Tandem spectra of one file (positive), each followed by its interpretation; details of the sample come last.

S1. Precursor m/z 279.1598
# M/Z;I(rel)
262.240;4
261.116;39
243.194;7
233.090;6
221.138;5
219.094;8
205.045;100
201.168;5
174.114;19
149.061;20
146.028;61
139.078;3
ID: Composition C16H23O4+; not identified further. This scan alone may not settle the call. Some main peaks are unassigned, so the spectrum may be mixed. Retention time: 3.2 min.

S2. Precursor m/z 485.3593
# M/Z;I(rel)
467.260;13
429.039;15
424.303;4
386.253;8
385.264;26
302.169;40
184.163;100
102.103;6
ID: Composition C26H49N2O6+; not identified further. This scan alone may not settle the call. Some main peaks are unassigned, so the spectrum may be mixed. Retention time: 3.3 min.

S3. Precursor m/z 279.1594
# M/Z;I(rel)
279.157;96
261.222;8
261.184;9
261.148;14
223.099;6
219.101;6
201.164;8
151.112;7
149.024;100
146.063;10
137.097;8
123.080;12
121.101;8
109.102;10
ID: C16H23O4+; most likely C16H22O4 as [M+H]+. No structure assigned. Confidence 0.85. Retention time: 3.3 min.
Chance of each structure for C16H22O4 [M+H]+: Dibutyl phthalate, CCCCOC(=O)c1ccccc1C(=O)OCCCC: 16%; not listed: 84%
Peaks: 109.102 = C8H13+; 121.101 = C9H13+; 123.080 = C8H11O+; 137.097 = C9H13O+; 149.024 = C8H5O3+; 151.112 = C10H15O+; 201.164 = C15H21+ loss of CH2O4; 261.148 = C16H21O3+ loss of H2O; 279.157 = C16H23O4+ precursor

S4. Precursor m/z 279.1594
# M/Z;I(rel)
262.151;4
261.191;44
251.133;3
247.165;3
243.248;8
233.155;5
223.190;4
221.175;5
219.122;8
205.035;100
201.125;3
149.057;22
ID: Composition C16H23O4+; not identified further. This scan alone may not settle the call. Some main peaks are unassigned, so the spectrum may be mixed. Retention time: 3.3 min.

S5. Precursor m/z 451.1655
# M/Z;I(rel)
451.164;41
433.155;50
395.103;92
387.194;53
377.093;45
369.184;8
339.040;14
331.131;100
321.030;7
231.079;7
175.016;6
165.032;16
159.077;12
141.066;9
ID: Neutral losses: H2O to 433.155, C4H8 to 395.103. Low-mass fragments fit 159.077 C6H11N2O3+, 141.066 C6H9N2O2+. No confident formula. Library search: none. Retention time: 3.3 min.

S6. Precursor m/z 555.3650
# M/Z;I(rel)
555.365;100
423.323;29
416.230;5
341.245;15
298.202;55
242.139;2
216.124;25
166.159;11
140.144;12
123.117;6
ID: C29H51N2O8+; most likely C29H50N2O8 as [M+H]+. No structure assigned. Confidence 0.84. Retention time: 3.5 min.
Peaks: 123.117 = C9H15+; 140.144 = C9H18N+; 166.159 = C11H20N+; 216.124 = C10H18NO4+; 298.202 = C16H28NO4+; 341.245 = C18H33N2O4+; 416.230 = C20H34NO8+; 423.323 = C24H43N2O4+; 555.365 = C29H51N2O8+ precursor

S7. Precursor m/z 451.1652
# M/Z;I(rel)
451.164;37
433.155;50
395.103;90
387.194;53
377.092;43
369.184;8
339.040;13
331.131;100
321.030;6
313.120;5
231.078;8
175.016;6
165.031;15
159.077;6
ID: Neutral losses: H2O to 433.155, C4H8 to 395.103. Low-mass fragments fit 159.077 C6H11N2O3+. No confident formula. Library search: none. Retention time: 3.5 min.

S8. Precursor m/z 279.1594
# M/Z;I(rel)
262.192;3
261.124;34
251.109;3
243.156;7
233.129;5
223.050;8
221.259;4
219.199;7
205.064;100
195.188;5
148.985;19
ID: Best ion formula, uncertain: C16H23O4+. This scan alone may not settle the call. Some main peaks are unassigned, so the spectrum may be mixed. Retention time: 3.5 min.

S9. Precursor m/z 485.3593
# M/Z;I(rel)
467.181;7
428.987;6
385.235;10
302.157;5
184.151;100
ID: Composition C26H49N2O6+; not identified further. This scan alone may not settle the call. Some main peaks are unassigned, so the spectrum may be mixed. Retention time: 3.6 min.

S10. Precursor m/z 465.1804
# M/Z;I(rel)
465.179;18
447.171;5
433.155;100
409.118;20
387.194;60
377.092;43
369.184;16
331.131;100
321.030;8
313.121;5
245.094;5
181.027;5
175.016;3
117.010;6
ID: Neutral losses: CH4O to 433.155, C4H8 to 409.118. Candidate ion formulas, none certain: C20H35O8P2+ (score 0.62, explains 100%). Top candidate: [M+H]+ of C20H34O8P2. Assuming C20H35O8P2+: assigned ions: 447.171 C20H33O7P2+, 433.155 C19H31O7P2+, 409.118 C16H27O8P2+, 377.092 C15H23O7P2+, 369.184 C19H30O5P+, 321.030 C11H15O7P2+, 313.121 C15H22O5P+, 245.094 C11H18O4P+, 181.027 C5H10O5P+. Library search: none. Retention time: 3.6 min.

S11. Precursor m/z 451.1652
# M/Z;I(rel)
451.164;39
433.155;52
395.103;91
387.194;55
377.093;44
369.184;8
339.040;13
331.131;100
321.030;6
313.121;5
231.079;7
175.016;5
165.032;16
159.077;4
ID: Neutral losses: H2O to 433.155, C4H8 to 395.103. Candidate ion formulas, none certain: C25H29ClNaO4+ (score 0.09, explains 95%). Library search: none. Retention time: 3.7 min.

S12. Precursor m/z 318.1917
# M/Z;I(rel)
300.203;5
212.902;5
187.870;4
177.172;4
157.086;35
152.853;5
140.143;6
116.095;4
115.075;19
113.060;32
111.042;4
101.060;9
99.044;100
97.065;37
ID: C15H28NO6+; most likely C15H24O6 as [M+NH4]+. No structure assigned. Confidence 0.90. Retention time: 3.7 min.
Peaks: 97.065 = C6H9O+; 99.044 = C5H7O2+; 101.060 = C5H9O2+; 113.060 = C6H9O2+; 115.075 = C6H11O2+; 157.086 = C8H13O3+

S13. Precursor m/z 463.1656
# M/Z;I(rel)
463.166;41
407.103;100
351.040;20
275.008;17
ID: Neutral losses: C4H8 to 407.103. Candidate ion formulas, none certain: C29H23N2O4+ (score 0.57, explains 100%). Top candidate: [M+H]+ of C29H22N2O4. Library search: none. Retention time: 3.7 min.

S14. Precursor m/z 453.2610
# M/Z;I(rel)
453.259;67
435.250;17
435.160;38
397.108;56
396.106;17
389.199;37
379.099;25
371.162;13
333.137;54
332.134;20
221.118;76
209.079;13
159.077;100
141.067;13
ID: Neutral losses: H2O to 435.250. Low-mass fragments fit 159.077 C6H11N2O3+. No confident formula. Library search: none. Retention time: 3.8 min.

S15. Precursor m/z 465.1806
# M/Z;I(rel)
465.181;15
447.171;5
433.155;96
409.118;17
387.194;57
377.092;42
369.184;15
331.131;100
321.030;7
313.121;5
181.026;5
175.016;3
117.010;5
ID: Neutral losses: CH4O to 433.155, C4H8 to 409.118. Candidate ion formulas, none certain: C20H35O8P2+ (score 0.60, explains 100%). Top candidate: [M+H]+ of C20H34O8P2. Assuming C20H35O8P2+: fragment formulas: 447.171 C20H33O7P2+, 433.155 C19H31O7P2+, 409.118 C16H27O8P2+, 377.092 C15H23O7P2+, 369.184 C19H30O5P+, 321.030 C11H15O7P2+, 313.121 C15H22O5P+, 181.026 C5H10O5P+. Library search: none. Retention time: 3.8 min.

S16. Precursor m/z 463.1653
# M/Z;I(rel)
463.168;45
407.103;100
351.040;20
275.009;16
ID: Neutral losses: C4H8 to 407.103. Candidate ion formulas, none certain: C29H23N2O4+ (score 0.32, explains 95%). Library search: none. Retention time: 3.9 min.

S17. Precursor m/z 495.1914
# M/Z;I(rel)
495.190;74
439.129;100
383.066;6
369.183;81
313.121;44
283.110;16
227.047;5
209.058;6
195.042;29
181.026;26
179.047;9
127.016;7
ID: Neutral losses: C4H8 to 439.129. Candidate ion formulas, none certain: C21H37O9P2+ (score 0.78, explains 100%). Top candidate: [M+H]+ of C21H36O9P2. Assuming C21H37O9P2+: assigned ions: 439.129 C17H29O9P2+, 383.066 C13H21O9P2+, 369.183 C19H30O5P+, 313.121 C15H22O5P+, 283.110 C14H20O4P+, 227.047 C10H12O4P+, 209.058 C7H14O5P+, 195.042 C6H12O5P+, 181.026 C5H10O5P+, 179.047 C6H12O4P+, 127.016 C2H8O4P+. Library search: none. Retention time: 3.9 min.

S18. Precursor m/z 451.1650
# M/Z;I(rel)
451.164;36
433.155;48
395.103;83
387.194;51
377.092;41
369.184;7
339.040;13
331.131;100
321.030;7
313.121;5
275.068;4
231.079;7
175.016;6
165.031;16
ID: Neutral losses: H2O to 433.155, C4H8 to 395.103. Candidate ion formulas, none certain: C19H33O8P2+ (score 0.61, explains 100%). Top candidate: [M+H]+ of C19H32O8P2. Assuming C19H33O8P2+: fragment formulas: 433.155 C19H31O7P2+, 395.103 C15H25O8P2+, 377.092 C15H23O7P2+, 369.184 C19H30O5P+, 339.040 C11H17O8P2+, 321.030 C11H15O7P2+, 313.121 C15H22O5P+, 231.079 C10H16O4P+, 175.016 C6H8O4P+, 165.031 C5H10O4P+. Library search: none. Retention time: 3.9 min.

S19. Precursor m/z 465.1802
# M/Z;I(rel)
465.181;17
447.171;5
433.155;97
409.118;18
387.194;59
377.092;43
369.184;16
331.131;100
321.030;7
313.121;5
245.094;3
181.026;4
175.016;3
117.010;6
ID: Neutral losses: CH4O to 433.155, C4H8 to 409.118. Candidate ion formulas, none certain: C20H35O8P2+ (score 0.61, explains 100%). Top candidate: [M+H]+ of C20H34O8P2. Assuming C20H35O8P2+: main product ions: 447.171 C20H33O7P2+, 433.155 C19H31O7P2+, 409.118 C16H27O8P2+, 377.092 C15H23O7P2+, 369.184 C19H30O5P+, 321.030 C11H15O7P2+, 313.121 C15H22O5P+, 181.026 C5H10O5P+. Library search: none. Retention time: 4.0 min.

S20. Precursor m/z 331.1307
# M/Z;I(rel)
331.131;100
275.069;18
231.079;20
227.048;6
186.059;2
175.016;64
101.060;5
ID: Best ion formula, uncertain: C15H24O6P+. Confidence 0.50. Retention time: 4.0 min.
Chance of each structure for C15H23O6P [M+H]+: CCCCOP(=O)(OCC1(CO)COC1)Oc1ccccc1 (in silico): 15%; not listed: 85%
Peaks: 101.060 = C5H9O2+; 175.016 = C6H8O4P+; 227.048 = C10H12O4P+; 231.079 = C10H16O4P+; 275.069 = C11H16O6P+ loss of C4H8; 331.131 = C15H24O6P+ precursor

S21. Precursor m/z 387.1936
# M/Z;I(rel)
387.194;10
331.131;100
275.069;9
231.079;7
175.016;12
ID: Neutral losses: C4H8 to 331.131. Candidate ion formulas, none certain: C19H32O6P+ (score 0.53, explains 100%); C24H28NaO3+ (score 0.08, explains 100%). Top candidate: [M+H]+ of C19H31O6P. Assuming C19H32O6P+: fragment formulas: 331.131 C15H24O6P+, 275.069 C11H16O6P+, 231.079 C10H16O4P+, 175.016 C6H8O4P+. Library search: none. Retention time: 4.0 min.

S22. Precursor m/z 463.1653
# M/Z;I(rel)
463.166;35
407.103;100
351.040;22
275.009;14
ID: Neutral losses: C4H8 to 407.103. Candidate ion formulas, none certain: C29H23N2O4+ (score 0.27, explains 95%); C21H27N4O6S+ (score 0.11, explains 100%). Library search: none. Retention time: 4.0 min.

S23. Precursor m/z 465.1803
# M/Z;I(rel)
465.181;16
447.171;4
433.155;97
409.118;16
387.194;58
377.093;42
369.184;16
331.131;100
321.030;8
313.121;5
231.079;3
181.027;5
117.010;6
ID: Neutral losses: CH4O to 433.155, C4H8 to 409.118. Candidate ion formulas, none certain: C20H35O8P2+ (score 0.60, explains 100%). Top candidate: [M+H]+ of C20H34O8P2. Assuming C20H35O8P2+: fragment formulas: 447.171 C20H33O7P2+, 433.155 C19H31O7P2+, 409.118 C16H27O8P2+, 377.093 C15H23O7P2+, 369.184 C19H30O5P+, 321.030 C11H15O7P2+, 313.121 C15H22O5P+, 181.027 C5H10O5P+. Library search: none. Retention time: 4.1 min.

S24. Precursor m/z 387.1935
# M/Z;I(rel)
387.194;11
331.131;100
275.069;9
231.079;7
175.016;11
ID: Neutral losses: C4H8 to 331.131. Candidate ion formulas, none certain: C19H32O6P+ (score 0.56, explains 100%); C24H28NaO3+ (score 0.08, explains 100%). Top candidate: [M+H]+ of C19H31O6P. Assuming C19H32O6P+: main product ions: 331.131 C15H24O6P+, 275.069 C11H16O6P+, 231.079 C10H16O4P+, 175.016 C6H8O4P+. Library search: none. Retention time: 4.2 min.

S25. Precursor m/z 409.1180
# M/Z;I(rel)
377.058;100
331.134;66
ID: Likely metal adduct ion. This scan alone may not settle the call. Confidence 0.79. Retention time: 4.2 min.

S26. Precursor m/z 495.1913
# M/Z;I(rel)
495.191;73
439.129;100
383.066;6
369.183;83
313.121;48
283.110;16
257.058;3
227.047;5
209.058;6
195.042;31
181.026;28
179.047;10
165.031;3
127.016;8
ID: Neutral losses: C4H8 to 439.129. Candidate ion formulas, none certain: C21H37O9P2+ (score 0.78, explains 100%). Top candidate: [M+H]+ of C21H36O9P2. Assuming C21H37O9P2+: fragment formulas: 439.129 C17H29O9P2+, 383.066 C13H21O9P2+, 369.183 C19H30O5P+, 313.121 C15H22O5P+, 283.110 C14H20O4P+, 227.047 C10H12O4P+, 209.058 C7H14O5P+, 195.042 C6H12O5P+, 181.026 C5H10O5P+, 179.047 C6H12O4P+, 127.016 C2H8O4P+. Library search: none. Retention time: 4.2 min.

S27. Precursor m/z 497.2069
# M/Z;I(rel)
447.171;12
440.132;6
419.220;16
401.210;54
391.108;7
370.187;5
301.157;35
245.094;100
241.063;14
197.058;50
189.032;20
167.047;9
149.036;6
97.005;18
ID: Best ion formula, uncertain: C21H39O9P2+. Confidence 0.51. Retention time: 4.3 min.
Peaks: 97.005 = CH6O3P+; 149.036 = C5H10O3P+; 167.047 = C5H12O4P+; 189.032 = C7H10O4P+; 197.058 = C6H14O5P+; 241.063 = C11H14O4P+; 245.094 = C11H18O4P+; 301.157 = C15H26O4P+; 401.210 = C20H34O6P+ loss of CH5O3P; 447.171 = C20H33O7P2+ loss of CH6O2

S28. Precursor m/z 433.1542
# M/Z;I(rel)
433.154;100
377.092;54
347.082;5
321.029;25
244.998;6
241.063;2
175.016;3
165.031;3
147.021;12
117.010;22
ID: Best ion formula, uncertain: C19H31O7P2+. Confidence 0.54. Retention time: 4.3 min.
Chance of each structure for C19H30O7P2 [M+H]+: CC(C)(C)c1ccc(OP2(=O)OCC3(COP(=O)(O)C3)CO2)c(C(C)(C)C)c1 (in silico): 16%; not listed: 84%
Peaks: 147.021 = C5H8O3P+; 165.031 = C5H10O4P+; 175.016 = C6H8O4P+; 244.998 = C5H11O7P2+; 321.029 = C11H15O7P2+; 347.082 = C14H21O6P2+ loss of C5H10O; 377.092 = C15H23O7P2+ loss of C4H8; 433.154 = C19H31O7P2+ precursor

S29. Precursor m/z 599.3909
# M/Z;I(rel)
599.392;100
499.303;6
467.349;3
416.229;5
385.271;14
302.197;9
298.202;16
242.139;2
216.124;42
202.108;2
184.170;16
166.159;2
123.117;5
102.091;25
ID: Best ion formula, uncertain: C31H55N2O9+. Confidence 0.67. Retention time: 4.3 min.
Peaks: 102.091 = C5H12NO+; 123.117 = C9H15+; 166.159 = C11H20N+; 184.170 = C11H22NO+; 202.108 = C9H16NO4+; 216.124 = C10H18NO4+; 242.139 = C12H20NO4+; 298.202 = C16H28NO4+; 302.197 = C15H28NO5+; 385.271 = C20H37N2O5+; 416.229 = C20H34NO8+; 467.349 = C26H47N2O5+; 499.303 = C25H43N2O8+; 599.392 = C31H55N2O9+ precursor

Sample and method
Organism: Homo sapiens
Mass spectrometer: LTQ Velos ETD
Clinical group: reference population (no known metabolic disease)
Material: cerebrospinal fluid
Method: lipidomics LC-MS/MS positive mode
Title: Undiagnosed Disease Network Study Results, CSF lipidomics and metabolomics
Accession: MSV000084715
